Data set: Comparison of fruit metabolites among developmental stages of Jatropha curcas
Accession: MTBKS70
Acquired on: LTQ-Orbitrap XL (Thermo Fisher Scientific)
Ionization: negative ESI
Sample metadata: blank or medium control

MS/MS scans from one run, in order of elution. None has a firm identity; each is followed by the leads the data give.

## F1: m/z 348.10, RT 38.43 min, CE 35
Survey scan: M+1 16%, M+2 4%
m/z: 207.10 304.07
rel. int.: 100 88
[M-H]- of C16H19N3O4S; a weak lead is Ampicillin, CC1(C)SC2C(NC(=O)C(N)c3ccccc3)C(=O)N2C1C(=O)O or something close to it. This scan alone may not settle the call. Confidence 0.68.
Candidates for C16H19N3O4S [M-H]-, with the chance of each: Ampicillin, CC1(C)SC2C(NC(=O)C(N)c3ccccc3)C(=O)N2C1C(=O)O (0.68); Penicillin T, CC1(C)SC2C(NC(=O)Cc3ccc(N)cc3)C(=O)N2C1C(=O)O (0.03); something else (0.29)

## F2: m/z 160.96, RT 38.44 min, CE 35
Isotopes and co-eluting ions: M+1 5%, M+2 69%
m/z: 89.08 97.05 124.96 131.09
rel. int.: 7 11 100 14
Tentative composition C6H3Cl2O-. This scan alone may not settle the call.

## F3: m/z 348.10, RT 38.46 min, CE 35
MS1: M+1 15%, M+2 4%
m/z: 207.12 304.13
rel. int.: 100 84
Tentative composition C16H18N3O4S-. This scan alone may not settle the call.

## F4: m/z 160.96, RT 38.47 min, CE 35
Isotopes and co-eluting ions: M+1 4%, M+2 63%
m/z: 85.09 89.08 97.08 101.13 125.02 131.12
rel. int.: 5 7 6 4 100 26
Tentative composition C6H3Cl2O-. This scan alone may not settle the call.

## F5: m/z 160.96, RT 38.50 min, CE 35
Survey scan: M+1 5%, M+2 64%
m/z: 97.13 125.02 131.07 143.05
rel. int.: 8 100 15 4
Tentative composition C6H3Cl2O-. This scan alone may not settle the call.

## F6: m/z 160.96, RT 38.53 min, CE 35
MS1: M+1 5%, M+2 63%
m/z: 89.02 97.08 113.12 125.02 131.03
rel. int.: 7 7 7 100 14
Tentative composition C6H3Cl2O-. Possibly formed in the source.

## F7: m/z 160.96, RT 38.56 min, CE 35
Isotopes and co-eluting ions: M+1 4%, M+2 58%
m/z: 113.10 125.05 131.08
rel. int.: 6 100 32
Tentative composition C6H3Cl2O-. Possibly formed in the source.

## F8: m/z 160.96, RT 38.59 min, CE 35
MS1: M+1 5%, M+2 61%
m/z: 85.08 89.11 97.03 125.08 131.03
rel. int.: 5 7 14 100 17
Tentative composition C6H3Cl2O-. This scan alone may not settle the call.

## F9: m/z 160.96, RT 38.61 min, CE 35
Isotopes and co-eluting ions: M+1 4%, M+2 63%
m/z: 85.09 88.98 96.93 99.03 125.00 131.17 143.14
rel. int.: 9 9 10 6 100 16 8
Tentative composition C6H3Cl2O-. This scan alone may not settle the call.

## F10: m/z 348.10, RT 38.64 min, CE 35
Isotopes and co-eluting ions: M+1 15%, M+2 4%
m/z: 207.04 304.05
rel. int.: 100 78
[M-H]- of C16H19N3O4S; a weak lead is Ampicillin, CC1(C)SC2C(NC(=O)C(N)c3ccccc3)C(=O)N2C1C(=O)O or something close to it. This scan alone may not settle the call. Confidence 0.68.
Candidates for C16H19N3O4S [M-H]-, with the chance of each: Ampicillin, CC1(C)SC2C(NC(=O)C(N)c3ccccc3)C(=O)N2C1C(=O)O (0.68); Penicillin T, CC1(C)SC2C(NC(=O)Cc3ccc(N)cc3)C(=O)N2C1C(=O)O (0.03); something else (0.29)

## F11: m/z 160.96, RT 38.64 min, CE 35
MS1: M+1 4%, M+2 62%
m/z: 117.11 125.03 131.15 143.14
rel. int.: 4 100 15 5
Tentative composition C6H3Cl2O-. This scan alone may not settle the call.

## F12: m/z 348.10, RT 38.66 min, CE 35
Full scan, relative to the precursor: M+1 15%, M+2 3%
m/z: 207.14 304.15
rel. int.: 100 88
Tentative composition C16H18N3O4S-. This scan alone may not settle the call.

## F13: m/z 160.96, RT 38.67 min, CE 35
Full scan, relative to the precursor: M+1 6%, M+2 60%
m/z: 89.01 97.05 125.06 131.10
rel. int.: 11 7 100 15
Tentative composition C6H3Cl2O-. This scan alone may not settle the call.

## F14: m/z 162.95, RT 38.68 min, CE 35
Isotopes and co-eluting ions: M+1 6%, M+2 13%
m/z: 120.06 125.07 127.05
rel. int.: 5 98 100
Tentative composition C6H3Cl2O-. What was isolated is the M+2 isotope of that ion.

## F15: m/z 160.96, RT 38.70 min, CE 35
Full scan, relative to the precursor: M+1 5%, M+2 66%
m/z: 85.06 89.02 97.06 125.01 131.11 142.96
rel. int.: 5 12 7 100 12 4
Tentative composition C6H3Cl2O-. This scan alone may not settle the call.

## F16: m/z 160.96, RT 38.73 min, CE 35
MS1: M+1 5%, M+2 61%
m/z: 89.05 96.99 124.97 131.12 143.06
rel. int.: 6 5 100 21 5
Tentative composition C6H3Cl2O-. This scan alone may not settle the call.

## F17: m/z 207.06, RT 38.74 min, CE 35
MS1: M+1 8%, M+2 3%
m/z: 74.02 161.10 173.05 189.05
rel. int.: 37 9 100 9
Tentative composition C10H11N2OS-. Possibly formed in the source.

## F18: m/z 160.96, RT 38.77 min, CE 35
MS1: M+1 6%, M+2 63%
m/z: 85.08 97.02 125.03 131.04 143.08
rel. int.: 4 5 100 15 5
Tentative composition C6H3Cl2O-. This scan alone may not settle the call.

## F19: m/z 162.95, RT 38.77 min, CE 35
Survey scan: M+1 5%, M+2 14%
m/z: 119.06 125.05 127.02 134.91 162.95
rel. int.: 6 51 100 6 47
Tentative composition C6H3Cl2O-. What was isolated is the M+2 isotope of that ion.

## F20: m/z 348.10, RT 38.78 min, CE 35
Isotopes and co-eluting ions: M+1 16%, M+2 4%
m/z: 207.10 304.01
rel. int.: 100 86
[M-H]- of C16H19N3O4S; a weak lead is Ampicillin, CC1(C)SC2C(NC(=O)C(N)c3ccccc3)C(=O)N2C1C(=O)O or something close to it. This scan alone may not settle the call. Confidence 0.54.
Candidates for C16H19N3O4S [M-H]-, with the chance of each: Ampicillin, CC1(C)SC2C(NC(=O)C(N)c3ccccc3)C(=O)N2C1C(=O)O (0.54); Penicillin T, CC1(C)SC2C(NC(=O)Cc3ccc(N)cc3)C(=O)N2C1C(=O)O (0.03); something else (0.43)

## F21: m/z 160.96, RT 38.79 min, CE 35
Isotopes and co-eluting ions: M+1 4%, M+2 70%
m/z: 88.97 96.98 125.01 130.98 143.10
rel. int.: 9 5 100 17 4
Tentative composition C6H3Cl2O-. This scan alone may not settle the call.

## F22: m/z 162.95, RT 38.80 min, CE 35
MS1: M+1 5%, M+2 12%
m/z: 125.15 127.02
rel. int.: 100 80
Tentative composition C6H3Cl2O-. What was isolated is the M+2 isotope of that ion.
